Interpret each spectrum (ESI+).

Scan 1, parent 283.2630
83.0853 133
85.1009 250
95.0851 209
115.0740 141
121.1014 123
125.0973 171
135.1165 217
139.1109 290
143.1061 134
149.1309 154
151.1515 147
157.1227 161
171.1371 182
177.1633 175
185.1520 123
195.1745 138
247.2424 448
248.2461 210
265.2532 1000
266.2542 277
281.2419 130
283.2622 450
The ion is C18H35O2+. It comes off at 8.1 min.

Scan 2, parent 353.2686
79.0552 125
81.0706 195 [C6H9+]
91.0512 89
95.0854 294 [C7H11+]
105.0699 77 [C8H9+]
109.0996 171
121.1014 130 [C9H13+]
133.1019 112
135.1158 271 [C10H15+]
145.0996 95
149.1001 82
149.1313 86 [C11H17+]
159.1136 99
173.1318 81 [C13H17+]
177.1619 90
201.1578 81
243.2102 304 [C18H27+]
261.2211 1000 [C18H29O+]
262.2181 149
335.2566 252 [C21H35O3+]
336.2578 96
353.2676 618 [C21H37O4+ precursor]
Tentatively the lipid MG 18:3 (C21H36O4, [M+H]+). (p = 0.51). It comes off at 8.1 min.

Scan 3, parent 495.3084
81.0705 39
83.0849 31
95.0859 56 [C7H11+]
98.9844 313 [H4O4P+]
109.1027 46
116.9958 33
149.1307 24
155.0104 1000 [C3H8O5P+]
157.0146 26
165.1661 26
173.0193 342
175.0266 27
229.0465 440 [C6H14O7P+]
230.0453 33
247.0566 96 [C6H16O8P+]
249.2593 56
305.2806 35
327.2898 40
357.2369 26
421.2757 61
493.3967 33
495.3057 534 [C24H48O8P+ precursor]
Probably LPG O-18:2, C24H47O8P, as [M+H]+. (p = 0.74). It comes off at 8.2 min.

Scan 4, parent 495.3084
81.0701 49 [C6H9+]
83.0862 29
95.0853 60 [C7H11+]
98.9842 179 [H4O4P+]
109.1018 63 [C8H13+]
123.1179 27
137.1344 26
155.0098 1000 [C3H8O5P+]
171.0017 33
173.0218 318
228.9910 25
229.0466 459 [C6H14O7P+]
230.0495 23
245.0424 49 [C6H14O8P+]
247.0585 146
249.2619 39
305.2854 27
323.2961 30
339.2243 27
421.2841 26
493.3951 36
495.3086 685 [C24H48O8P+ precursor]
Probably LPG O-18:2, C24H47O8P, as [M+H]+. (p = 0.74). It comes off at 8.2 min.

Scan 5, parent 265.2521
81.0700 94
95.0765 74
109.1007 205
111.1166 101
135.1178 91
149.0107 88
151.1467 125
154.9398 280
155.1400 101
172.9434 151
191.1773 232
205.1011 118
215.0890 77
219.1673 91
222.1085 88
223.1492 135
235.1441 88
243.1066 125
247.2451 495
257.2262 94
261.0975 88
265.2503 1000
The ion is C18H33O+. It comes off at 8.2 min.

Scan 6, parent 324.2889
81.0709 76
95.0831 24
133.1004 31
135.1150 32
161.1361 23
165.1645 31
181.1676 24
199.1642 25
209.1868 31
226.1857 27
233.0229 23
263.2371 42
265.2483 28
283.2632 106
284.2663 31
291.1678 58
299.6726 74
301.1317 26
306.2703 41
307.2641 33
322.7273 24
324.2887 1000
The ion is C20H38NO2+. It comes off at 8.2 min.

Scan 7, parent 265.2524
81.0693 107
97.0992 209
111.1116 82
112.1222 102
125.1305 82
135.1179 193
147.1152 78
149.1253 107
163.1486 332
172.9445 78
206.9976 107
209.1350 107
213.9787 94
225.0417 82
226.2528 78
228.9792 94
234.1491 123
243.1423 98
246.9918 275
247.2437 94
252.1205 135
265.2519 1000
The ion is C18H33O+. A better scan would help confirm this. It comes off at 8.2 min.

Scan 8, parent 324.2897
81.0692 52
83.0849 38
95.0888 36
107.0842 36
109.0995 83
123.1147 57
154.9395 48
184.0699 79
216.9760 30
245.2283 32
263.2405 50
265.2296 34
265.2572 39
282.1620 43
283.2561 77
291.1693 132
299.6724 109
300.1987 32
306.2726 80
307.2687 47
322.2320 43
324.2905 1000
Small ions: 83.0849 C6H11+, 81.0692 C6H9+. It comes off at 8.2 min.

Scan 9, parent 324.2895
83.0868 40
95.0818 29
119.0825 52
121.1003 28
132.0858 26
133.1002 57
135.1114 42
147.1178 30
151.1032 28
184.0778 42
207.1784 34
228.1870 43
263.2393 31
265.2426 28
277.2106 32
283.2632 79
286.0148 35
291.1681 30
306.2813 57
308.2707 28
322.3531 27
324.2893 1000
The ion is C20H38NO2+. It comes off at 8.2 min.

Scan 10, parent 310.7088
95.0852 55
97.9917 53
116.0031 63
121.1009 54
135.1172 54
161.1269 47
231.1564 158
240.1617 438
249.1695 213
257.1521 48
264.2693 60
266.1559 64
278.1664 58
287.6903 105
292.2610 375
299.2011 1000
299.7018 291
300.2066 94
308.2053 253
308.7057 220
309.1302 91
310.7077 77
Small ions: 95.0852 C7H11+. It comes off at 8.2 min.

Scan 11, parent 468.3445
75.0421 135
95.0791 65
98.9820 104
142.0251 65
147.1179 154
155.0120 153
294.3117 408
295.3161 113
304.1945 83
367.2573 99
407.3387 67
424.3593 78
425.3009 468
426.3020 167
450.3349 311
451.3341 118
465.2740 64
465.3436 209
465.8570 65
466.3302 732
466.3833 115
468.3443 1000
Tentative composition C23H51NO6P+. It comes off at 8.3 min.

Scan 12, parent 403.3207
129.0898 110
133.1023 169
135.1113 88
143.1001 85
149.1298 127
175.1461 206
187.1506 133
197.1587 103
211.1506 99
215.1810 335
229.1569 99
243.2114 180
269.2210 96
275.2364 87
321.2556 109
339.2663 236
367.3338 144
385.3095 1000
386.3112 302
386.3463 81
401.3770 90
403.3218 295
The ion is C26H43O3+. It comes off at 8.3 min.

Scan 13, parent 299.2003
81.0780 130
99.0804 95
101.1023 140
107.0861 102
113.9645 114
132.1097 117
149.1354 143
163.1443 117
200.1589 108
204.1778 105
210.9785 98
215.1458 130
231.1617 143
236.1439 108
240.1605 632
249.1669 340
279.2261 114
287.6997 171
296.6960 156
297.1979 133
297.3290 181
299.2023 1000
Small ions: 163.1443 C7H19N2O2+, 99.0804 C6H11O+. It comes off at 8.3 min.

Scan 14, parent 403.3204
109.1003 103 [C8H13+]
149.1348 50
161.1371 57
171.1197 88
173.1330 49
175.1470 51 [C13H19+]
201.1650 51
203.1475 63
205.1543 63
211.1406 53
215.1753 70
229.1651 63
229.1870 53
370.0888 49
383.3307 79
385.2360 53
385.3105 1000 [C26H41O2+]
386.2745 53
386.3169 303
387.2554 53
401.2454 71
403.3209 140 [C26H43O3+ precursor]
C26H43O3+; most likely C26H42O3 as [M+H]+. No structure assigned. (p = 0.80). It comes off at 8.3 min.

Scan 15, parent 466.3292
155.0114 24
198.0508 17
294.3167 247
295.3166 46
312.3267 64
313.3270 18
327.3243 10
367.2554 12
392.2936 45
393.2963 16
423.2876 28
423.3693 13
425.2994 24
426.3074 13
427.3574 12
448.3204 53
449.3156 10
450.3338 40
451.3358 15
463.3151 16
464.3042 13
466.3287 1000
The ion is C23H49NO6P+. A better scan would help confirm this. It comes off at 8.3 min.

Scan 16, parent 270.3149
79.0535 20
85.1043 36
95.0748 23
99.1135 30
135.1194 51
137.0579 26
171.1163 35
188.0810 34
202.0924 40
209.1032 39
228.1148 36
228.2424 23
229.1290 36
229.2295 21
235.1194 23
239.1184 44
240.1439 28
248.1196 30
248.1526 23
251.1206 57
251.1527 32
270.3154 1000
Tentative composition C18H40N+. It comes off at 8.3 min.

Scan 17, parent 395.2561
83.0842 61
85.1024 48
109.0986 45
111.1177 78
116.9979 66
136.1191 49
137.0591 70 [C8H9O2+]
137.1299 69
150.0414 49
155.0091 1000 [C3H8O5P+]
173.0218 57
175.0763 93
183.0406 63 [C5H12O5P+]
185.1303 57
193.1894 48
255.2594 40
279.1559 46
279.2608 67
280.2741 42
297.2780 210 [C19H37O2+]
366.1761 49
393.3928 79
Tentatively the lipid LPA O-16:1 (C19H39O6P, [M+H]+). A better scan would help confirm this. (p = 0.54). It comes off at 8.4 min.

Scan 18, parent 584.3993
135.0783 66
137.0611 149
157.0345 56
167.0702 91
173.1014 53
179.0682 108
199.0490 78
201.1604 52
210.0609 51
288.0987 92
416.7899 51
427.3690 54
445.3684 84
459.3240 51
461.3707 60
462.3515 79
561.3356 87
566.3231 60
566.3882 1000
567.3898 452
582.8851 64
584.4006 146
Losses from the precursor: H2O to 566.3882. Small ions: 167.0702 C9H11O3+. It comes off at 8.4 min.

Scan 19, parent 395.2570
81.0698 62 [C6H9+]
97.1011 113 [C7H13+]
99.0867 46
116.9933 50
155.0097 1000 [C3H8O5P+]
173.0191 80
215.0410 53
219.0717 49
221.2330 74
240.2406 50
263.2378 47
269.1807 49
272.7800 61
287.1898 93
297.2788 128 [C19H37O2+]
340.2724 56
344.1831 52
348.7259 53
357.1924 77
359.2556 70
393.3488 70
395.2525 203 [C19H40O6P+ precursor]
Tentatively the lipid LPA O-16:1 (C19H39O6P, [M+H]+). A better scan would help confirm this. (p = 0.54). It comes off at 8.4 min.

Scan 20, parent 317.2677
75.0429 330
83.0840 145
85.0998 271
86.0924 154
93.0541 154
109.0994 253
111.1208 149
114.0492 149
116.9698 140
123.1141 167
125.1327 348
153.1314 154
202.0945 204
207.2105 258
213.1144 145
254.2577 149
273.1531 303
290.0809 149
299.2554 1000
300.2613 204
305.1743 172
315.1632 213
C18H37O4+; most likely C18H36O4 as [M+H]+. No structure assigned. Much of the strong signal is not assigned to this ion. It comes off at 8.4 min.

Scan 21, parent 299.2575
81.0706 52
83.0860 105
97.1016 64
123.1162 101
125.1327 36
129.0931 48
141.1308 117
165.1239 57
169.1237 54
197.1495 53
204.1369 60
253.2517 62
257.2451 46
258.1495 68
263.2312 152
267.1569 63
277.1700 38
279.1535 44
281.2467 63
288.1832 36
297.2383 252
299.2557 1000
The ion is C18H35O3+. It comes off at 8.4 min.

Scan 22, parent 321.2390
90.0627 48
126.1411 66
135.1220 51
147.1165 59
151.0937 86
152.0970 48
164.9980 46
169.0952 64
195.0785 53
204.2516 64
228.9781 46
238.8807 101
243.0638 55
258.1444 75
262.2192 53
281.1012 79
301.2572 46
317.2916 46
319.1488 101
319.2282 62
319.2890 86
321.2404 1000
The ion is C18H34NaO3+. Another ion of the same compound would help confirm this. It comes off at 8.4 min.

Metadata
Organism: Mus musculus
MS platform: Bruker impact HD (Q-TOF)
Time: embryonic day 17.5
Material: feces
Study: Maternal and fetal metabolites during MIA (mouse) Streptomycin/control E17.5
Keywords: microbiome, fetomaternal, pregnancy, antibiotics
